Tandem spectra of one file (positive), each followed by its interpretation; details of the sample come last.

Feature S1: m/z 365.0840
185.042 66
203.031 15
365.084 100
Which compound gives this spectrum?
C15H18NaO9+; most likely C15H18O9 as [M+Na]+. No structure assigned. Collision energy 27.5.
Structure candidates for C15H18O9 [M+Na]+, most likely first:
  Caffeic acid 3-glucoside, O=C(O)C=Cc1ccc(O)c(OC2OC(CO)C(O)C(O)C2O)c1 (0.07)
  Glucocaffeic acid, O=C(O)C=Cc1ccc(OC2OC(CO)C(O)C(O)C2O)c(O)c1 (0.04)
  something else (0.89)
Peak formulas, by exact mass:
  185.042: C6H10NaO5+
  203.031: C9H8NaO4+
  365.084: C15H18NaO9+ precursor

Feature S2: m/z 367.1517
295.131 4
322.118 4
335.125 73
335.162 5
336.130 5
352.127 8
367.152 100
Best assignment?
Best ion formula, uncertain: C20H24NaO5+. Collision energy 27.5.
Peak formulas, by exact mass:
  295.131: C17H20NaO3+ (loss of C3H4O2)
  335.125: C19H20NaO4+ (loss of CH4O)
  367.152: C20H24NaO5+ precursor

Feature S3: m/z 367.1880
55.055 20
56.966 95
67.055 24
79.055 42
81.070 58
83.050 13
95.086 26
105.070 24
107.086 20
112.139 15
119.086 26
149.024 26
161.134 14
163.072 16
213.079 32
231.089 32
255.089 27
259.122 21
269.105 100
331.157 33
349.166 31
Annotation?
C21H28NaO4+; most likely C21H28O4 as [M+Na]+. No structure assigned. Collision energy 27.5.

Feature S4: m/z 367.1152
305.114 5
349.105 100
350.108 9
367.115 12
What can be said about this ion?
Best ion formula, uncertain: C19H20NaO6+. Collision energy 27.5.
Structure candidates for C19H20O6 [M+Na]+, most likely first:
  CC1CC(=O)C2=C(C1)CC(O)C1(O)C2C(=O)c2cccc(O)c2C1O (0.20)
  something else (0.80)
Peak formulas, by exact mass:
  305.114: C18H18NaO3+ (loss of CH2O3)
  349.105: C19H18NaO5+ (loss of H2O)
  367.115: C19H20NaO6+ precursor

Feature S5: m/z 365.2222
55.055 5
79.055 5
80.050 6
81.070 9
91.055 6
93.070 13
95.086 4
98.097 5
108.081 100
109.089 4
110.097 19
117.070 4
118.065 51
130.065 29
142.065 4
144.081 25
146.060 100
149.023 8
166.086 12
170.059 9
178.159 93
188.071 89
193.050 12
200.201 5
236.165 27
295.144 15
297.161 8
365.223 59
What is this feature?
Candidate ion formulas, none certain: C23H29N2O2+, score 0.74. Top candidate: [M+H]+ of C23H28N2O2. Assuming C23H29N2O2+: fragments: 297.161 C18H21N2O2+, 295.144 C18H19N2O2+, 236.165 C14H22NO2+, 188.071 C11H10NO2+, 178.159 C12H20N+, 170.059 C11H8NO+, 166.086 C9H12NO2+, 146.060 C9H8NO+, 144.081 C10H10N+, 142.065 C10H8N+, 130.065 C9H8N+, 118.065 C8H8N+, 117.070 C9H9+, 110.097 C7H12N+, 108.081 C7H10N+, 98.097 C6H12N+, 93.070 C7H9+, 91.055 C7H7+, 81.070 C6H9+, 80.050 C5H6N+, 79.055 C6H7+, 55.055 C4H7+. Collision energy 27.5.

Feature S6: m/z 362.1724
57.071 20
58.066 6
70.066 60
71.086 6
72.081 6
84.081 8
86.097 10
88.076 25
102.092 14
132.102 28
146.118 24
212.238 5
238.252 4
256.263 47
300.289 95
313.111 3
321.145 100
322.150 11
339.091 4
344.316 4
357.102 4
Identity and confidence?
Best ion formula, uncertain: C21H25NNaO3+. Collision energy 27.5.
Peak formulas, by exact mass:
  57.071: C4H9+
  58.066: C3H8N+
  70.066: C4H8N+
  71.086: C5H11+
  72.081: C4H10N+
  84.081: C5H10N+
  86.097: C5H12N+
  88.076: C4H10NO+
  102.092: C5H12NO+
  132.102: C6H14NO2+
  146.118: C7H16NO2+
  321.145: C19H22NaO3+ (loss of C2H3N)

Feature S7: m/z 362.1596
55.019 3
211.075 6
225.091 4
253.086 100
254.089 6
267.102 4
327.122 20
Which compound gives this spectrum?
C19H24NO6+; most likely C19H20O6 as [M+NH4]+. No structure assigned. Collision energy 27.5.
Structure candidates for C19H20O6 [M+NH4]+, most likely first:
  COC(=O)CCc1ccc(O)c(-c2cc(CCC(=O)O)ccc2O)c1 (in silico) (0.07)
  COC(=O)CCc1ccc(Oc2cc(CCC(=O)O)ccc2O)cc1 (in silico) (0.03)
  something else (0.90)
Peak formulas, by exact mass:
  211.075: C14H11O2+
  253.086: C16H13O3+
  327.122: C19H19O5+ (loss of H2O + NH3)

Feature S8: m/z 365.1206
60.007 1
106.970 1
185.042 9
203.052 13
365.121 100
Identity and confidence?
C16H22NaO8+; most likely C16H22O8 as [M+Na]+. No structure assigned. Collision energy 27.5.
Structure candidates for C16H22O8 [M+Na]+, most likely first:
  CC1=CCC2C(C=O)=COC(OC3OC(CO)C(O)C(O)C3O)C12 (0.28)
  Cc1coc(=O)c2c1C(OC1OC(CO)C(O)C(O)C1O)CC2C (0.09)
  C=C1CCC2C(C=O)=COC(OC3OC(CO)C(O)C(O)C3O)C12 (0.04)
  something else (0.59)
Peak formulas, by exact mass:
  185.042: C6H10NaO5+
  203.052: C6H12NaO6+
  365.121: C16H22NaO8+ precursor

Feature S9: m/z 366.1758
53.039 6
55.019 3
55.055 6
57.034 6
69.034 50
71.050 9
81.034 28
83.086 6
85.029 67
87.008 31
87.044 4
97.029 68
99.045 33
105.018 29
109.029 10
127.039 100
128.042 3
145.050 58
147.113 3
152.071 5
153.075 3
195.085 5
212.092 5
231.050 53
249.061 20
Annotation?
Tentatively CCC=CCCOC1OC(COC(=O)CC(=O)O)C(O)C(O)C1O or a related isomer (C15H24O9, [M+NH4]+). Collision energy 27.5.
Structure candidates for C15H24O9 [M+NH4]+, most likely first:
  CCC=CCCOC1OC(COC(=O)CC(=O)O)C(O)C(O)C1O (0.43)
  something else (0.57)
Peak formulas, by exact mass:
  53.039: C4H5+
  55.055: C4H7+
  57.034: C3H5O+
  69.034: C4H5O+
  71.050: C4H7O+
  81.034: C5H5O+
  83.086: C6H11+
  85.029: C4H5O2+
  87.008: C3H3O3+
  97.029: C5H5O2+
  99.045: C5H7O2+
  105.018: C3H5O4+
  109.029: C6H5O2+
  127.039: C6H7O3+
  145.050: C6H9O4+
  152.071: C8H10NO2+
  249.061: C9H13O8+

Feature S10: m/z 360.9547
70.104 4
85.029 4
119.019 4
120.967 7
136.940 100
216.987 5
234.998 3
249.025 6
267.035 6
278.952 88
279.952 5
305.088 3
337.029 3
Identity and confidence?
Reads as inorganic or metal-containing ion. Collision energy 27.5.

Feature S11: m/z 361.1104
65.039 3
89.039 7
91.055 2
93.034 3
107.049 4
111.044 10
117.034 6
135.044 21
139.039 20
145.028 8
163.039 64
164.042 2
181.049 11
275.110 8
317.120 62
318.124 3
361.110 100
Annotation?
Mass differences fit CO2 to 317.120, C3H2O3 to 275.110. Candidate ion formulas, none certain: C19H21O5S+, score 0.72; C13H22NaO10+, score 0.28. Assuming C19H21O5S+: fragment formulas: 317.120 C18H21O3S+, 275.110 C16H19O2S+, 181.049 C9H9O4+, 163.039 C9H7O3+, 145.028 C9H5O2+, 139.039 C7H7O3+, 135.044 C8H7O2+, 117.034 C8H5O+, 111.044 C6H7O2+, 107.049 C7H7O+, 93.034 C6H5O+, 89.039 C7H5+, 65.039 C5H5+. Collision energy 27.5.

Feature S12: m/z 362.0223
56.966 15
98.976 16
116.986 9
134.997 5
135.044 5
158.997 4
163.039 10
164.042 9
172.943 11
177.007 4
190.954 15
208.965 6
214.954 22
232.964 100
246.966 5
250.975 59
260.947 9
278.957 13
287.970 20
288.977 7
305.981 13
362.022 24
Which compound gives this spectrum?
Reads as inorganic or metal-containing ion. Collision energy 27.5.

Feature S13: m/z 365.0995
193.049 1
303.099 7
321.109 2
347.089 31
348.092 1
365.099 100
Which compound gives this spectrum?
Best ion formula, uncertain: C19H18NaO6+. Collision energy 27.5.
Peak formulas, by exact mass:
  193.049: C10H9O4+
  303.099: C18H16NaO3+ (loss of CH2O3)
  347.089: C19H16NaO5+ (loss of H2O)
  365.099: C19H18NaO6+ precursor

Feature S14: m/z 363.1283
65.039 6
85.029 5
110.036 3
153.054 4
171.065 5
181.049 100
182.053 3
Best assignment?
[M+H]+ of C15H22O10, probably 2,3,4,5,6-pentahydroxyhexyl 4-hydroxy-3,5-dimethoxybenzoate, COc1cc(C(=O)OCC(O)C(O)C(O)C(O)CO)cc(OC)c1O. Collision energy 27.5.
Structure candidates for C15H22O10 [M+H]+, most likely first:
  2,3,4,5,6-pentahydroxyhexyl 4-hydroxy-3,5-dimethoxybenzoate, COc1cc(C(=O)OCC(O)C(O)C(O)C(O)CO)cc(OC)c1O (0.81)
  something else (0.19)
Peak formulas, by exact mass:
  65.039: C5H5+
  85.029: C4H5O2+
  171.065: C8H11O4+
  181.049: C9H9O4+

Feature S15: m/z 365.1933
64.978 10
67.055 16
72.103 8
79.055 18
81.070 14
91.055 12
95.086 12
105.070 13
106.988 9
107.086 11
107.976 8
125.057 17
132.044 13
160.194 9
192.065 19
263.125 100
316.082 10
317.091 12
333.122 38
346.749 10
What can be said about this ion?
By mass alone: 107.086 C8H11+, 105.070 C8H9+, 91.055 C7H7+, 81.070 C6H9+, 79.055 C6H7+. Collision energy 27.5.

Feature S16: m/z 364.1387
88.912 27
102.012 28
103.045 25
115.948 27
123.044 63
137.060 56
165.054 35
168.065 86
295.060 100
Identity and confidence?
Best ion formula, uncertain: C18H22NO7+. Collision energy 27.5.
Peak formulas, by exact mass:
  123.044: C7H7O2+
  137.060: C8H9O2+
  165.054: C9H9O3+
  168.065: C8H10NO3+

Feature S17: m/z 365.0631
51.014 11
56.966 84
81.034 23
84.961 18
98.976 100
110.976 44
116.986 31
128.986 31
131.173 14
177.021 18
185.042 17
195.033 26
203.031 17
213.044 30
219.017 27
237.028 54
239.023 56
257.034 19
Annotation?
Reads as calcium adduct ion (CaC11H19NO10+). Collision energy 27.5.

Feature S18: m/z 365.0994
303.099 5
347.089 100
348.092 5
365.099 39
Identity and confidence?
Best ion formula, uncertain: C19H18NaO6+. Collision energy 27.5.
Peak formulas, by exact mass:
  303.099: C18H16NaO3+ (loss of CH2O3)
  347.089: C19H16NaO5+ (loss of H2O)
  365.099: C19H18NaO6+ precursor

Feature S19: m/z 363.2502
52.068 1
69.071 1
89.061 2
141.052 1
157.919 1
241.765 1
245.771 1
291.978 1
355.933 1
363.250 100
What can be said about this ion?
Best ion formula, uncertain: C20H36NaO4+. Collision energy 27.5.
